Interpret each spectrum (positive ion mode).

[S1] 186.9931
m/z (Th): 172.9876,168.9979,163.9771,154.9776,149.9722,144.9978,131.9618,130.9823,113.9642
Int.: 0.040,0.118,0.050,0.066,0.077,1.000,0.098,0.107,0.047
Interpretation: Likely inorganic or metal-containing ion. Retention 0.8 min.

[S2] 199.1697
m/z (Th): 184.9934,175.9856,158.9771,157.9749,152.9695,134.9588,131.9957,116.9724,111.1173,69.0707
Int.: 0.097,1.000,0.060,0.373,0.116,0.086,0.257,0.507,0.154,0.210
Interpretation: Best ion formula, uncertain: C12H23O2+. This spectrum alone may not be enough to confirm it. Much of the strong signal is not assigned to this ion. Retention 0.8 min.

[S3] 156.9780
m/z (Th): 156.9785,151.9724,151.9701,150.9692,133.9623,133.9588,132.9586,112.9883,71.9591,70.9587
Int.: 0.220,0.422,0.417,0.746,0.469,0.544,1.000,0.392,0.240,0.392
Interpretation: Likely inorganic or metal-containing ion. Retention 0.8 min.

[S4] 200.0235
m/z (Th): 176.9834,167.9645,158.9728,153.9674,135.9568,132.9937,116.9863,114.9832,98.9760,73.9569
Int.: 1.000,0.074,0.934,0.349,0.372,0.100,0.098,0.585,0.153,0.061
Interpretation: Likely inorganic or metal-containing ion. Retention 0.8 min.

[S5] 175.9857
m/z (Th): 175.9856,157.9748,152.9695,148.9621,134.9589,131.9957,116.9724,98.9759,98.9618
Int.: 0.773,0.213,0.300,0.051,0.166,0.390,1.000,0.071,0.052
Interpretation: Likely inorganic or metal-containing ion. Retention 0.8 min.

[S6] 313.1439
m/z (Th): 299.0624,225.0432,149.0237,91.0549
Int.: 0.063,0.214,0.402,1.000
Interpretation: [M+H]+ of C19H20O4; a weak lead is Benzyl butyl phthalate, CCCCOC(=O)c1ccccc1C(=O)OCc1ccccc1 or something close to it. Class: Benzene and substituted derivatives. Retention 0.8 min.
Assigned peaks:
  91.0549 C7H7+
  149.0237 C8H5O3+
Possible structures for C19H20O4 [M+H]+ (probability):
  0.68 Benzyl butyl phthalate, CCCCOC(=O)c1ccccc1C(=O)OCc1ccccc1
  0.32 other

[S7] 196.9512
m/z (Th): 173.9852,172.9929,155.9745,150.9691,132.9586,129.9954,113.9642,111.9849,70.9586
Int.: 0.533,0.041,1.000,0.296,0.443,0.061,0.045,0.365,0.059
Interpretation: Likely inorganic or metal-containing ion. Retention 0.8 min.

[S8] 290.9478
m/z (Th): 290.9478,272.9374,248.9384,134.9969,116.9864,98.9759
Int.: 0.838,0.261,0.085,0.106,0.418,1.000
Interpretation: Likely inorganic or metal-containing ion. Retention 0.8 min.

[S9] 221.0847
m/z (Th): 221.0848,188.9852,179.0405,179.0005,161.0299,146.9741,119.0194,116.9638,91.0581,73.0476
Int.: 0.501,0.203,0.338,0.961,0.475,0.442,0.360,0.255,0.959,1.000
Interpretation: No confident formula. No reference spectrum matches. Retention 0.9 min.

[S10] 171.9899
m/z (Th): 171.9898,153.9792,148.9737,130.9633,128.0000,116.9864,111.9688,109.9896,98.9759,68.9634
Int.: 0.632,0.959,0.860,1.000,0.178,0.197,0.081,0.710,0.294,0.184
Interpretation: Likely inorganic or metal-containing ion. Retention 0.9 min.

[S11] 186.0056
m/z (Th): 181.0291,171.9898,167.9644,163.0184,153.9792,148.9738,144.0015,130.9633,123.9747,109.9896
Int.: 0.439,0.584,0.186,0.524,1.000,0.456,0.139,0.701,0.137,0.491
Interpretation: Likely inorganic or metal-containing ion. Retention 0.9 min.

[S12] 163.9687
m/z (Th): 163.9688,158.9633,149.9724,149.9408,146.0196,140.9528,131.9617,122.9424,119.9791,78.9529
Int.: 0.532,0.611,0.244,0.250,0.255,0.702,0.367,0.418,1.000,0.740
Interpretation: Likely inorganic or metal-containing ion. Retention 0.9 min.

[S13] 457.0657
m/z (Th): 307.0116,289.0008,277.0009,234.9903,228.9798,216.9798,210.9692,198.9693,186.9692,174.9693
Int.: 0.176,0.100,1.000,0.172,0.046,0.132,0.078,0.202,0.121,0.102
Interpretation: Likely inorganic or metal-containing ion. Retention 0.9 min.

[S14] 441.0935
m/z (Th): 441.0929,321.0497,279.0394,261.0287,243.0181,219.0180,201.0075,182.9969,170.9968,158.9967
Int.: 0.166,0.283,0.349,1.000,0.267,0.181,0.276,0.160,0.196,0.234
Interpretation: Likely metal adduct ion. Retention 0.9 min.

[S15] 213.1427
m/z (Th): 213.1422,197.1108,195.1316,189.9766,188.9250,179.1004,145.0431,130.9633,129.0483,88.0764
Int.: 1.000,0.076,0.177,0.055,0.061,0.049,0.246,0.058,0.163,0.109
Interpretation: Losses from the precursor: H2O to 195.1316. No confident formula. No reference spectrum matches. Retention 0.9 min.

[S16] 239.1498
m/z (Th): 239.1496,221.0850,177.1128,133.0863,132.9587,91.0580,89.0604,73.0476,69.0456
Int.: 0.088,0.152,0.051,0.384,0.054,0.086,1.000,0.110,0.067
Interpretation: Likely pentaethylene glycol, OCCOCCOCCOCCOCCO (C10H22O6, [M+H]+). Retention 0.9 min.
Assigned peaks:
  89.0604 C4H9O2+ (*CCOCCO)
  133.0863 C6H13O3+ (*CCOCCOCCO)
  177.1128 C8H17O4+ (*CCOCCOCCOCCO)
  239.1496 C10H23O6+ (precursor)
Possible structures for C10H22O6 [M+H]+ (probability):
  0.77 pentaethylene glycol, OCCOCCOCCOCCOCCO
  0.23 other

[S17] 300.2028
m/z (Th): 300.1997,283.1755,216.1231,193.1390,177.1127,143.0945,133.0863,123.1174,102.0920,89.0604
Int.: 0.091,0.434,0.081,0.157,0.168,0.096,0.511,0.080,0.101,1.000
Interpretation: Likely Hexaethylene glycol, OCCOCCOCCOCCOCCOCCO (C12H26O7, [M+NH4]+). Class: Organooxygen compounds. Retention 0.9 min.
Assigned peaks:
  89.0604 C4H9O2+ (*CCOCCO)
  123.1174 C9H15+
  133.0863 C6H13O3+ (*CCOCCOCCO)
  216.1231 C10H18NO4+
  283.1755 C12H27O7+
  300.1997 C12H30NO7+ (precursor)
Possible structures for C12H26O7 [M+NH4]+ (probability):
  0.77 Hexaethylene glycol, OCCOCCOCCOCCOCCOCCO
  0.23 other

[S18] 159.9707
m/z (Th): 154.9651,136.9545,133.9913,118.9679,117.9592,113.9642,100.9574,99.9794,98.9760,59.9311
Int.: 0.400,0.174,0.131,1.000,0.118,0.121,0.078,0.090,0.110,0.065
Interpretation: Likely inorganic or metal-containing ion. Retention 0.9 min.

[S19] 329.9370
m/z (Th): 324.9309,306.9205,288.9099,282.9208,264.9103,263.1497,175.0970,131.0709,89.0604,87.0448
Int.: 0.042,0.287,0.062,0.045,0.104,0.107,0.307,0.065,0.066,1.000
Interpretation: Low-mass fragments fit 89.0604 C4H9O2+, 87.0448 C4H7O2+. No confident formula. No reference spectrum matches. Retention 0.9 min.

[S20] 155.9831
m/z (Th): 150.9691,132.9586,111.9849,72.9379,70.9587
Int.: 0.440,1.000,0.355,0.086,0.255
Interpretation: Likely inorganic or metal-containing ion. Retention 0.9 min.

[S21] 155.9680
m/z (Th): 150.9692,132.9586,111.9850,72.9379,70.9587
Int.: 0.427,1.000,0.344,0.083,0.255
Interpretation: Likely inorganic or metal-containing ion. Retention 0.9 min.

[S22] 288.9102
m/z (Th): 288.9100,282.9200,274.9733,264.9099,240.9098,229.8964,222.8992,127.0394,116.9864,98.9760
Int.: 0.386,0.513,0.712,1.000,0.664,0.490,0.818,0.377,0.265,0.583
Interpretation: Likely inorganic or metal-containing ion. Retention 0.9 min.

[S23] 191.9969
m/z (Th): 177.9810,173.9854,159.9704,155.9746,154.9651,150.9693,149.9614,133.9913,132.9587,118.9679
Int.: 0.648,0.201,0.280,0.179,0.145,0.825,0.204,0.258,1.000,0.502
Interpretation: Likely inorganic or metal-containing ion. Retention 0.9 min.

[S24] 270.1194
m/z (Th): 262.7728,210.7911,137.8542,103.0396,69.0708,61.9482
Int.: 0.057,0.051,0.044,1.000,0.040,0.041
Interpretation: Low-mass fragments fit 103.0396 C4H7O3+. Ranked ion formulas (unconfirmed): C9H20NO8+ (42% of fragment height). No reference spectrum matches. Retention 0.9 min.

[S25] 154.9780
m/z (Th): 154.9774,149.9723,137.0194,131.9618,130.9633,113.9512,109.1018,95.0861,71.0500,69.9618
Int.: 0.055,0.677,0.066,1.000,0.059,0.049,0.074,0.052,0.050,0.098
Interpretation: No confident formula. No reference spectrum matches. Retention 0.9 min.

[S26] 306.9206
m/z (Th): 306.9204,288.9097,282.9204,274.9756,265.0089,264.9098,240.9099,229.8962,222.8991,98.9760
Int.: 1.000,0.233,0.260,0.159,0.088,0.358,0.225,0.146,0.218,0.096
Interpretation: Likely inorganic or metal-containing ion. Retention 1.0 min.

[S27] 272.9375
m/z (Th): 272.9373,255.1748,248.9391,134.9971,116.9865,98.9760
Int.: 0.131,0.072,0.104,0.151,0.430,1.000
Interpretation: Likely inorganic or metal-containing ion. Retention 1.0 min.

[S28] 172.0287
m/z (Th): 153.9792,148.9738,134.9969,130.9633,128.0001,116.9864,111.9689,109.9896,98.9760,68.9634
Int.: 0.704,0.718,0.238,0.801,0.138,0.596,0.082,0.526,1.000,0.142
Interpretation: Likely inorganic or metal-containing ion. Retention 1.0 min.

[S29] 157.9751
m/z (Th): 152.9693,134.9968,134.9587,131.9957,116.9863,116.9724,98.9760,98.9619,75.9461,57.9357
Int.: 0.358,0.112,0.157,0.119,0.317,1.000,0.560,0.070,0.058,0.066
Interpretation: Likely inorganic or metal-containing ion. Retention 1.0 min.

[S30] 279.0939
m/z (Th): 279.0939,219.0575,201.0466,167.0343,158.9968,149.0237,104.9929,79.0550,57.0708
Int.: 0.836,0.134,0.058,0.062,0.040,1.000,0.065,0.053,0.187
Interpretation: Best ion formula, uncertain: C18H16OP+. Much of the strong signal is not assigned to this ion. Retention 1.0 min.

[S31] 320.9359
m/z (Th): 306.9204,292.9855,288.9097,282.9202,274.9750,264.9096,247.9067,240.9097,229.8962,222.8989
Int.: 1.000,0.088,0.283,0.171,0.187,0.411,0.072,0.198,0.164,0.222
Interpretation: Likely inorganic or metal-containing ion. Retention 1.0 min.

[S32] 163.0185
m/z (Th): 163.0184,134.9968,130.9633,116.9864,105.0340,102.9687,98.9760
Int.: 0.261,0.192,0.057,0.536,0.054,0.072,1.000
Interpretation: Reads as calcium adduct ion (CaC6H7N2O+). Retention 1.0 min.

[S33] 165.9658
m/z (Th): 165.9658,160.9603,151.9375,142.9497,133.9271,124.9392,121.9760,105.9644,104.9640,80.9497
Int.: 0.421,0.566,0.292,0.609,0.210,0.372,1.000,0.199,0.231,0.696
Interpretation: Likely inorganic or metal-containing ion. Retention 1.0 min.

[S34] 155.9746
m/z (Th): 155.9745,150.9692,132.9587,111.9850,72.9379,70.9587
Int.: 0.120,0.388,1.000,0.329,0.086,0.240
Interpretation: Likely inorganic or metal-containing ion. Retention 1.0 min.

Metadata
Instrument: Q Exactive
This injection: run type: blank
Title: Tiny Earth JGI strains Batch 1
Keywords: Tiny Earth, JGI, Antibiotic Discovery
Repository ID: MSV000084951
